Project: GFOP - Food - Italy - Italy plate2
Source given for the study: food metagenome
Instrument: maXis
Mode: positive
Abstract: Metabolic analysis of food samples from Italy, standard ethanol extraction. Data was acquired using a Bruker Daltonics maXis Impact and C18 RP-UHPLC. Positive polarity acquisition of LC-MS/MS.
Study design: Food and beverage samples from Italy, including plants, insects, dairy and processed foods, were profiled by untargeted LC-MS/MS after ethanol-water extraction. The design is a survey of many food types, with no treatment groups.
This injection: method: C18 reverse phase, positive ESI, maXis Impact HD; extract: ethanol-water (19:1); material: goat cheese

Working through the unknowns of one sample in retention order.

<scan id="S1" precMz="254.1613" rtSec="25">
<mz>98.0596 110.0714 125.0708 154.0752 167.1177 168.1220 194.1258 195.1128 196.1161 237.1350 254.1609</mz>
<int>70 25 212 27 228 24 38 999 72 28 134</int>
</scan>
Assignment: Tentatively Verpacamide A, NC(N)=NCCCC1NC(=O)C2CCCN2C1=O or a related isomer (C11H19N5O2, [M+H]+).
Candidates for C11H19N5O2 [M+H]+, with the chance of each: 0.58 Verpacamide A, NC(N)=NCCCC1NC(=O)C2CCCN2C1=O | 0.42 none of these
Fragment ions: m/z 98.0596 C5H8NO+ | m/z 125.0708 C6H9N2O+ | m/z 167.1177 C9H15N2O+ | m/z 195.1128 C10H15N2O2+ | m/z 254.1609 C11H20N5O2+ (precursor)

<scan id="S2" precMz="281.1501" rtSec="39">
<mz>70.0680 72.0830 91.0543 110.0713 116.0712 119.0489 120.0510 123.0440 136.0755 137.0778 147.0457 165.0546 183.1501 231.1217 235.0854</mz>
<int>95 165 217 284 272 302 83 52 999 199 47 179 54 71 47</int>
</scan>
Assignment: Likely formula C14H20N2O4 ([M+H]+, ion C14H21N2O4+).
Candidates for C14H20N2O4 [M+H]+, with the chance of each: 0.10 Tyrosyl-Valine, CC(C)C(NC(=O)C(N)Cc1ccc(O)cc1)C(=O)O | 0.90 none of these
Fragment ions: m/z 91.0543 C7H7+ | m/z 116.0712 C5H10NO2+ | m/z 119.0489 C8H7O+ | m/z 123.0440 C7H7O2+ | m/z 136.0755 C8H10NO+ | m/z 165.0546 C9H9O3+ | m/z 183.1501 C10H19N2O+

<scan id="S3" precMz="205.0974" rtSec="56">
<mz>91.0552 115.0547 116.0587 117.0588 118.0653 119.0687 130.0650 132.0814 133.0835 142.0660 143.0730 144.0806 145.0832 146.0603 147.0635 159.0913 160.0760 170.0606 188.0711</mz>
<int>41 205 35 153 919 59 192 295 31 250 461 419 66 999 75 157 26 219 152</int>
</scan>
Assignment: Likely Tryptophan, NC(Cc1c[nH]c2ccccc12)C(=O)O (C11H12N2O2, [M+H]+). Likely class: Indoles and derivatives.
Candidates for C11H12N2O2 [M+H]+, with the chance of each: 0.72 Tryptophan, NC(Cc1c[nH]c2ccccc12)C(=O)O | 0.28 none of these
Fragment ions: m/z 91.0552 C7H7+ | m/z 115.0547 C9H7+ | m/z 118.0653 C8H8N+ | m/z 130.0650 C9H8N+ indolylmethyl (quinolinium) | m/z 132.0814 C9H10N+ | m/z 142.0660 C10H8N+ | m/z 144.0806 C10H10N+ | m/z 146.0603 C9H8NO+ | m/z 159.0913 C10H11N2+ tryptophan immonium | m/z 170.0606 C11H8NO+ | m/z 188.0711 C11H10NO2+

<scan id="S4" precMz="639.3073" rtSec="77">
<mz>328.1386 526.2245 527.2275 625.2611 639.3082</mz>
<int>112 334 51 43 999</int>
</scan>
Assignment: Likely formula C25H44N8O10 ([M+Na]+, ion C25H44N8NaO10+). Another ion of the same compound would help confirm this.

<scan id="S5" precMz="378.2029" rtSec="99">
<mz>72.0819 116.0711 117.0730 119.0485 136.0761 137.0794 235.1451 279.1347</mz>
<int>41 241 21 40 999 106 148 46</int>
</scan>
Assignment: [M+H]+ of C19H27N3O5; probably Tyr-Val-Pro, CC(C)C(NC(=O)C(N)Cc1ccc(O)cc1)C(=O)N1CCCC1C(=O)O or a near isomer. Likely class: Carboxylic acids and derivatives.
Candidates for C19H27N3O5 [M+H]+, with the chance of each: 0.79 Tyr-Val-Pro, CC(C)C(NC(=O)C(N)Cc1ccc(O)cc1)C(=O)N1CCCC1C(=O)O | 0.21 none of these
Fragment ions: m/z 72.0819 C4H10N+ | m/z 116.0711 C5H10NO2+ | m/z 119.0485 C8H7O+ | m/z 136.0761 C8H10NO+ | m/z 279.1347 C14H19N2O4+

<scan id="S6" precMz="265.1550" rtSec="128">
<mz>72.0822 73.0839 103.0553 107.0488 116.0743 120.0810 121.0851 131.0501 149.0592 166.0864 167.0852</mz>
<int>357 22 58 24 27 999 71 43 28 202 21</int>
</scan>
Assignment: Likely formula C14H20N2O3 ([M+H]+, ion C14H21N2O3+).
Candidates for C14H20N2O3 [M+H]+, with the chance of each: 0.10 Valylphenylalanine, CC(C)C(N)C(=O)NC(Cc1ccccc1)C(=O)O | 0.90 none of these
Fragment ions: m/z 72.0822 C4H10N+ | m/z 103.0553 C8H7+ | m/z 120.0810 C8H10N+ | m/z 131.0501 C9H7O+ | m/z 166.0864 C9H12NO2+

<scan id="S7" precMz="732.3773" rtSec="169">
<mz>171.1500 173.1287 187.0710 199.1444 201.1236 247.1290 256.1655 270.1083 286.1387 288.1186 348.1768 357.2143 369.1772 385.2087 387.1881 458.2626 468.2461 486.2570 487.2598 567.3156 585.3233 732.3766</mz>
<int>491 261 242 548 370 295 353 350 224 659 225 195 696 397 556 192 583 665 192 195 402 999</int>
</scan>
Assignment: Likely formula C31H53N7O13 ([M+H]+, ion C31H54N7O13+).
Candidates for C31H53N7O13 [M+H]+, with the chance of each: 0.17 CC(C)C(N)C(=O)NC(C(=O)NCC(=O)NC(CCC(=O)O)C(=O)NC(C(=O)NC(C(=O)NC(CCC(=O)O)C(=O)O)C(C)C)C(C)O)C(C)C (in silico) | 0.83 none of these
Fragment ions: m/z 171.1500 C9H19N2O+ | m/z 173.1287 C8H17N2O2+ | m/z 199.1444 C10H19N2O2+ | m/z 201.1236 C9H17N2O3+ | m/z 256.1655 C12H22N3O3+ | m/z 732.3766 C31H54N7O13+ (precursor)

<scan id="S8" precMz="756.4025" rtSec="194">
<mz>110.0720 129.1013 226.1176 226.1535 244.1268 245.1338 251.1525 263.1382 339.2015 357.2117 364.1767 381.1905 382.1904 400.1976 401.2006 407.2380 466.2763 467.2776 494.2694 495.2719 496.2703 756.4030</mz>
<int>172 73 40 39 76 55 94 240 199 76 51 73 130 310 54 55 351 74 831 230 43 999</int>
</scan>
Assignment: Likely formula C36H53N9O9 ([M+H]+, ion C36H54N9O9+).
Candidates for C36H53N9O9 [M+H]+, with the chance of each: 0.35 CCC(C)C(NC(=O)C(CCCCN)NC(=O)C(N)CC(=O)O)C(=O)NC(Cc1cnc[nH]1)C(=O)N1CCCC1C(=O)NC(Cc1ccccc1)C(=O)O | 0.03 CC(C)CC(NC(=O)C(CCCCN)NC(=O)C(N)CC(=O)O)C(=O)NC(Cc1cnc[nH]1)C(=O)N1CCCC1C(=O)NC(Cc1ccccc1)C(=O)O (in silico) | 0.62 none of these
Fragment ions: m/z 110.0720 C5H8N3+ | m/z 129.1013 C6H13N2O+ | m/z 756.4030 C36H54N9O9+ (precursor)

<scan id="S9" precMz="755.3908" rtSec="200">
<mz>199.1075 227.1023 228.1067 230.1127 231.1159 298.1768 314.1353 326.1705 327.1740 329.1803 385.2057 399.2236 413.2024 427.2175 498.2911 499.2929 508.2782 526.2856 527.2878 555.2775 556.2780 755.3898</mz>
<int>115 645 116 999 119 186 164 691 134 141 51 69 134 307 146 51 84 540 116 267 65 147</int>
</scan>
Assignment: Likely formula C33H54N8O12 ([M+H]+, ion C33H55N8O12+).
Fragment ions: m/z 199.1075 C9H15N2O3+ | m/z 755.3898 C33H55N8O12+ (precursor)

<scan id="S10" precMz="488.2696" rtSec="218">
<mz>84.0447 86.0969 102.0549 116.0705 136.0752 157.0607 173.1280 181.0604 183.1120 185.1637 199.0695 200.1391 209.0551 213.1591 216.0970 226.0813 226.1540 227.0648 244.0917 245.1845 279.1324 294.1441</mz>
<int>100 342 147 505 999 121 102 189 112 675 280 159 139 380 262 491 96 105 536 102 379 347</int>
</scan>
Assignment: Likely formula C21H37N5O8 ([M+H]+, ion C21H38N5O8+). This scan alone may not settle the call.
Candidates for C21H37N5O8 [M+H]+, with the chance of each: 0.06 CC(C)CC(NC(=O)C(CC(C)C)NC(=O)C(CC(N)=O)NC(=O)C(N)CCC(=O)O)C(=O)O (in silico) | 0.04 CCC(C)C(NC(=O)C(CC(N)=O)NC(=O)C(N)CCC(=O)O)C(=O)NC(CC(C)C)C(=O)O (in silico) | 0.90 none of these
Fragment ions: m/z 84.0447 C4H6NO+ | m/z 86.0969 C5H12N+ | m/z 102.0549 C4H8NO2+ | m/z 116.0705 C5H10NO2+ | m/z 136.0752 C8H10NO+ | m/z 157.0607 C6H9N2O3+ | m/z 173.1280 C8H17N2O2+ | m/z 181.0604 C8H9N2O3+ | m/z 183.1120 C9H15N2O2+ | m/z 185.1637 C10H21N2O+ | m/z 200.1391 C9H18N3O2+ | m/z 209.0551 C9H9N2O4+ | m/z 213.1591 C11H21N2O2+ | m/z 216.0970 C8H14N3O4+ | m/z 226.0813 C9H12N3O4+ | m/z 226.1540 C11H20N3O2+ | m/z 227.0648 C9H11N2O5+ | m/z 244.0917 C9H14N3O5+ | m/z 245.1845 C12H25N2O3+ | m/z 294.1441 C14H20N3O4+

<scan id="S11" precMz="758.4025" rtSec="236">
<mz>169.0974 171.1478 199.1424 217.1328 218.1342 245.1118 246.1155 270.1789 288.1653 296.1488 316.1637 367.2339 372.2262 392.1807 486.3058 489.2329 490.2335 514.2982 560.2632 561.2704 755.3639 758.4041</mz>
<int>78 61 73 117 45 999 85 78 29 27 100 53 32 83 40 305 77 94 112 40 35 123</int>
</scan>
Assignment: Likely formula C37H55N7O10 ([M+H]+, ion C37H56N7O10+). This scan alone may not settle the call.
Candidates for C37H55N7O10 [M+H]+, with the chance of each: 0.10 CC(NC(=O)C(NC(=O)C(N)C(C)C)C(C)C)C(=O)N1CCCC1C(=O)NC(Cc1ccccc1)C(=O)N1CCCC1C(=O)NC(CCC(=O)O)C(=O)O (in silico) | 0.90 none of these
Fragment ions: m/z 169.0974 C8H13N2O2+ | m/z 171.1478 C9H19N2O+ | m/z 217.1328 C13H17N2O+ | m/z 758.4041 C37H56N7O10+ (precursor)

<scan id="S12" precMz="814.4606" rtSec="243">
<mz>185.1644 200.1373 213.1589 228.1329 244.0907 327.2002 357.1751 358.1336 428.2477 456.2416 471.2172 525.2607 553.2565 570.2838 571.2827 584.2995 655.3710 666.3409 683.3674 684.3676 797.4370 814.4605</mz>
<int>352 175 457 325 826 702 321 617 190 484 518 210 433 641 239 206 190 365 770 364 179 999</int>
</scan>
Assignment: Best ion formula, uncertain: C36H64N9O12+.
Fragment ions: m/z 185.1644 C10H21N2O+ | m/z 797.4370 C36H61N8O12+ | m/z 814.4605 C36H64N9O12+ (precursor)

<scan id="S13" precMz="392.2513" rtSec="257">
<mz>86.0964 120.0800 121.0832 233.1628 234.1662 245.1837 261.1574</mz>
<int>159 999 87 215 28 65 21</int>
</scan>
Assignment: Tentatively Phe-Leu-Ile, CCC(C)C(NC(=O)C(CC(C)C)NC(=O)C(N)Cc1ccccc1)C(=O)O or a related isomer (C21H33N3O4, [M+H]+). This scan alone may not settle the call.
Fragment ions: m/z 86.0964 C5H12N+ | m/z 120.0800 C8H10N+ | m/z 233.1628 C14H21N2O+ | m/z 245.1837 C12H25N2O3+

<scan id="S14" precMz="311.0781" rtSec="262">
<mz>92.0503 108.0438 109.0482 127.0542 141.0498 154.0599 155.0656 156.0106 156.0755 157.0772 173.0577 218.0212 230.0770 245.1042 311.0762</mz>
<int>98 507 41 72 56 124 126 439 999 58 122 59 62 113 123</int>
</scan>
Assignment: Likely Sulfadimethoxine, COc1cc(NS(=O)(=O)c2ccc(N)cc2)nc(OC)n1 (C12H14N4O4S, [M+H]+). Likely class: Benzene and substituted derivatives.
Candidates for C12H14N4O4S [M+H]+, with the chance of each: 0.79 Sulfadimethoxine, COc1cc(NS(=O)(=O)c2ccc(N)cc2)nc(OC)n1 | 0.09 sulphamoprine, COc1cc(OC)nc(NS(=O)(=O)c2ccc(N)cc2)n1 | 0.05 Sulfadoxine, COc1ncnc(NS(=O)(=O)c2ccc(N)cc2)c1OC | 0.07 none of these
Fragment ions: m/z 92.0503 C6H6N+ | m/z 108.0438 C6H6NO+ | m/z 127.0542 C10H7+ | m/z 154.0599 C6H8N3O2+ | m/z 156.0106 C6H6NO2S+ | m/z 156.0755 C6H10N3O2+ | m/z 245.1042 C12H13N4O2+

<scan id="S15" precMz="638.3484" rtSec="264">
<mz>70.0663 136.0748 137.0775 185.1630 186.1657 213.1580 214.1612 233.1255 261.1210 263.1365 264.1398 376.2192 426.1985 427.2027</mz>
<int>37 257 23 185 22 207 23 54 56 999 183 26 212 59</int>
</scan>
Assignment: Likely formula C34H47N5O7 ([M+H]+, ion C34H48N5O7+). This scan alone may not settle the call.
Fragment ions: m/z 136.0748 C8H10NO+

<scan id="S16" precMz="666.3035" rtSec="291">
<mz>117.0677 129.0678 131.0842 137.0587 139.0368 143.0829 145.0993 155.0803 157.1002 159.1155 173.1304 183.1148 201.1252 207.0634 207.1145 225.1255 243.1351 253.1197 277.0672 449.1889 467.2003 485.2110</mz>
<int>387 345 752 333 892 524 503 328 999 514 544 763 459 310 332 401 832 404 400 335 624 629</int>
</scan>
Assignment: [M+H]+ of C33H47NO13; best candidate, uncertain: Natamycin, CC1CC=CC=CC=CC=CC(OC2OC(C)C(O)C(N)C2O)CC2OC(O)(CC(O)CC3OC3C=CC(=O)O1)CC(O)C2C(=O)O.
Candidates for C33H47NO13 [M+H]+, with the chance of each: 0.52 Natamycin, CC1CC=CC=CC=CC=CC(OC2OC(C)C(O)C(N)C2O)CC2OC(O)(CC(O)CC3OC3C=CC(=O)O1)CC(O)C2C(=O)O | 0.23 CC1CC=CC=CC=CC=CC(OC2OC(C)C(O)C(N)C2O)CC(O)C(C(=O)O)C(O)CC(=O)CC(O)CC2OC2C=CC(=O)O1 | 0.13 CC1CC=CC=CC=CC=CC(OC2OC(C)C(N)C(O)C2O)CC2OC(O)(CC(O)CC3OC3C=CC(=O)O1)CC(O)C2C(=O)O | 0.12 none of these
Fragment ions: m/z 129.0678 C10H9+ | m/z 131.0842 C10H11+ | m/z 137.0587 C8H9O2+ | m/z 145.0993 C11H13+ | m/z 157.1002 C12H13+ | m/z 159.1155 C12H15+ | m/z 173.1304 C13H17+ | m/z 183.1148 C14H15+ | m/z 201.1252 C14H17O+ | m/z 207.0634 C11H11O4+ | m/z 207.1145 C16H15+ | m/z 225.1255 C16H17O+ | m/z 243.1351 C16H19O2+ | m/z 253.1197 C17H17O2+

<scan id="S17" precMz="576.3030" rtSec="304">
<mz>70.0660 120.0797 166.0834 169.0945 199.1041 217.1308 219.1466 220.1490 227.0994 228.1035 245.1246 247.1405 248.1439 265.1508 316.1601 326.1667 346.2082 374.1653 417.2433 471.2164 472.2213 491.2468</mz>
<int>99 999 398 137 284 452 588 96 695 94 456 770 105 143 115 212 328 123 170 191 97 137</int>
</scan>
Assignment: Likely formula C28H41N5O8 ([M+H]+, ion C28H42N5O8+).
Fragment ions: m/z 70.0660 C4H8N+ | m/z 120.0797 C8H10N+ | m/z 199.1041 C4H15N4O5+ | m/z 227.0994 C5H15N4O6+ | m/z 245.1246 C9H17N4O4+ | m/z 247.1405 C9H19N4O4+ | m/z 265.1508 C9H21N4O5+ | m/z 316.1601 C12H22N5O5+ | m/z 374.1653 C14H24N5O7+ | m/z 417.2433 C21H37O8+ | m/z 471.2164 C25H31N2O7+ | m/z 472.2213 C23H30N5O6+ | m/z 491.2468 C24H35N4O7+

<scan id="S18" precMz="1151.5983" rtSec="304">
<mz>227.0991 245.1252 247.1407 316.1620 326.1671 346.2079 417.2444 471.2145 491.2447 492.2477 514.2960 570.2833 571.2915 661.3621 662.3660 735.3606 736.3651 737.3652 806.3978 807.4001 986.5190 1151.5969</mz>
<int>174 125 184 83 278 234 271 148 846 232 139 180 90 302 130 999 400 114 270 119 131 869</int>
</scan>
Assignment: Best ion formula, uncertain: C56H83N10O16+. Another ion of the same compound would help confirm this.

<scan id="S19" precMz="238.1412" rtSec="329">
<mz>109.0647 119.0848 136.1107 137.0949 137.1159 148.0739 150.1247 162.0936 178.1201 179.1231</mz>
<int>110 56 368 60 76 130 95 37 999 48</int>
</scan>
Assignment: Likely formula C13H19NO3 ([M+H]+, ion C13H20NO3+). Much of the strong signal is not assigned to this ion.

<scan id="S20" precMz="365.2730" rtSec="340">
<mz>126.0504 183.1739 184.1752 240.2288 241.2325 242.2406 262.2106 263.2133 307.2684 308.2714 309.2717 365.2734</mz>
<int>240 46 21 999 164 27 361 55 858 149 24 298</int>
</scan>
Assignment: Ion formula C19H38N2NaO3+; adduct and structure open. Likely class: Carboxylic acids and derivatives.
Fragment ions: m/z 126.0504 C4H9NNaO2+ | m/z 183.1739 C12H23O+ | m/z 262.2106 C15H29NNaO+ | m/z 307.2684 C17H36N2NaO+ | m/z 365.2734 C19H38N2NaO3+ (precursor)

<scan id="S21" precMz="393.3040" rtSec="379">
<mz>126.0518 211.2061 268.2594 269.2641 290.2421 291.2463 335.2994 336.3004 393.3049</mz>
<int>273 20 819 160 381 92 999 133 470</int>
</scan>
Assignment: [M+Na]+ of C21H42N2O3; probably Myristamidopropyl betaine, CCCCCCCCCCCCCC(=O)NCCC[N+](C)(C)CC(=O)[O-] or a near isomer.
Candidates for C21H42N2O3 [M+Na]+, with the chance of each: 0.72 Myristamidopropyl betaine, CCCCCCCCCCCCCC(=O)NCCC[N+](C)(C)CC(=O)[O-] | 0.28 none of these
Fragment ions: m/z 126.0518 C4H9NNaO2+ | m/z 290.2421 C17H33NNaO+ | m/z 335.2994 C19H40N2NaO+ | m/z 393.3049 C21H42N2NaO3+ (precursor)

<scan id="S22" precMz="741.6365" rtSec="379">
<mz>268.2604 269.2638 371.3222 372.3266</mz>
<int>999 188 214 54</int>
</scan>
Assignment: Best ion formula, uncertain: C42H85N4O6+.
Candidates for C21H42N2O3 [2M+H]+, with the chance of each: 0.30 Myristamidopropyl betaine, CCCCCCCCCCCCCC(=O)NCCC[N+](C)(C)CC(=O)[O-] | 0.70 none of these
Fragment ions: m/z 268.2604 C17H34NO+ | m/z 371.3222 C21H43N2O3+
